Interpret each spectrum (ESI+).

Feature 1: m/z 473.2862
{102.0914(100%) [C5H12NO+],123.1169(13%) [C9H15+],125.0962(4%) [C8H13O+],473.2861(26%) [C23H41N2O8+ (precursor)]}
Call: Ion formula probably C23H41N2O8+. Observed at 2.5 min.

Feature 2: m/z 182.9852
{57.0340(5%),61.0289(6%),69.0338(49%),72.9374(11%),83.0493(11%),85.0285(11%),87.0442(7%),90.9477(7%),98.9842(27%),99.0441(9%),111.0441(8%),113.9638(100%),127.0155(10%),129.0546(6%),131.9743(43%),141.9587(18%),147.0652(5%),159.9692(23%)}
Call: Reads as inorganic or metal-containing ion. Observed at 2.4 min.

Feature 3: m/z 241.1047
{57.0340(8%) [C3H5O+],79.0545(9%) [C6H7+],81.0702(8%) [C6H9+],93.0701(13%) [C7H9+],95.0856(6%) [C7H11+],107.0858(11%) [C8H11+],119.0855(6%) [C9H11+],121.1012(16%) [C9H13+],123.0808(6%) [C8H11O+],125.0962(9%) [C8H13O+],127.0367(5%) [C4H8NaO3+],131.0856(6%) [C10H11+],149.0965(3%) [C10H13O+],163.1119(11%),177.1271(3%),205.1226(9%),223.1323(11%),241.1048(100%) [C10H18NaO5+ (precursor)]}
Call: Ion formula probably C10H18NaO5+. Observed at 2.4 min.

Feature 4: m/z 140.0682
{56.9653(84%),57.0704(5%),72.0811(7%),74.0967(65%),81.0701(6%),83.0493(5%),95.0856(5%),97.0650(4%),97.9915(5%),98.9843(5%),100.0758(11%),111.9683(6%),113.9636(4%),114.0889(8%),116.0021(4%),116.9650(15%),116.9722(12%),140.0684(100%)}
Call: Ion formula probably C5H11NNaO2+. This spectrum alone may not be enough to confirm it. Some main peaks are unassigned, so the spectrum may be mixed. Observed at 2.5 min.

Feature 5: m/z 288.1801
{56.0502(6%) [C3H6N+],58.0659(21%) [C3H8N+],72.0811(44%) [C4H10N+],74.0604(40%) [C3H8NO+],81.0704(20%) [C6H9+],90.9767(25%),100.0757(100%) [C5H10NO+],115.0397(16%) [C5H7O3+],123.1169(66%) [C9H15+],156.1385(51%) [C9H18NO+],184.1698(28%) [C11H22NO+],220.9354(6%),242.9080(5%),288.1810(6%) [C14H26NO5+ (precursor)]}
Call: Likely COC(=O)CCC(=O)OC1CC(C)(C)N(O)C(C)(C)C1 (C14H25NO5, [M+H]+). Observed at 2.4 min.
Chance of each structure for C14H25NO5 [M+H]+: COC(=O)CCC(=O)OC1CC(C)(C)N(O)C(C)(C)C1, p=0.72; none of these, p=0.28

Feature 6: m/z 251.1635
{91.0544(4%) [C7H7+],93.0700(11%) [C7H9+],111.0442(11%) [C6H7O2+],121.1014(22%) [C9H13+],149.0966(14%) [C10H13O+],167.1068(100%) [C10H15O2+],168.1102(7%),195.0657(7%),233.1174(8%),251.1669(12%) [C15H23O3+ (precursor)]}
Call: C15H23O3+; most likely C15H22O3 as [M+H]+. No structure assigned. Observed at 2.4 min.

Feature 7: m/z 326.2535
{57.0340(12%) [C3H5O+],59.0496(100%) [C3H7O+],89.0598(5%) [C4H9O2+],117.0911(36%) [C6H13O2+],175.1335(10%) [C9H19O3+],309.2268(14%) [C15H33O6+]}
Call: Likely PPG (5), CC(O)COC(C)COC(C)COC(C)COC(C)CO (C15H32O6, [M+NH4]+). Likely class: Organooxygen compounds. Observed at 2.5 min.
Chance of each structure for C15H32O6 [M+NH4]+: PPG (5), CC(O)COC(C)COC(C)COC(C)COC(C)CO, p=0.71; OCCCOCCCOCCCOCCCOCCCO, p=0.09; CC(O)COCC(C)OC(C)COCC(C)OC(C)CO, p=0.03; none of these, p=0.17

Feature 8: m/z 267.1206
{72.0810(14%),73.0289(10%) [C3H5O2+],89.0599(12%) [C4H9O2+],95.0492(8%) [C6H7O+],95.0857(8%) [C7H11+],107.0858(8%) [C8H11+],123.0807(11%) [C8H11O+],129.0186(10%) [C5H5O4+],147.0810(5%) [C10H11O+],165.0914(13%) [C10H13O2+],189.0914(10%) [C12H13O2+],207.1020(23%) [C12H15O3+],209.0783(14%) [C9H14NaO4+],225.1124(16%) [C12H17O4+],245.0479(9%),249.1116(9%),258.1016(10%),267.1209(100%) [C12H20NaO5+ (precursor)]}
Call: Ion formula probably C12H20NaO5+. Observed at 2.5 min.
Chance of each structure for C12H20O5 [M+Na]+: CCC(OC(C)=O)C1CC(OC(C)=O)C(C)O1, p=0.05; CCC(OC(C)=O)C1CC2OC(C)(C)OC2O1, p=0.05; none of these, p=0.90

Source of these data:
Source given for the study: environmental samples
MS platform: Q Exactive
Preparation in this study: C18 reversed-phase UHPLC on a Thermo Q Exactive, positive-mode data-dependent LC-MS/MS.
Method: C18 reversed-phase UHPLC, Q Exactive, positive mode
Title: EMP 500 Metabolomics
Repository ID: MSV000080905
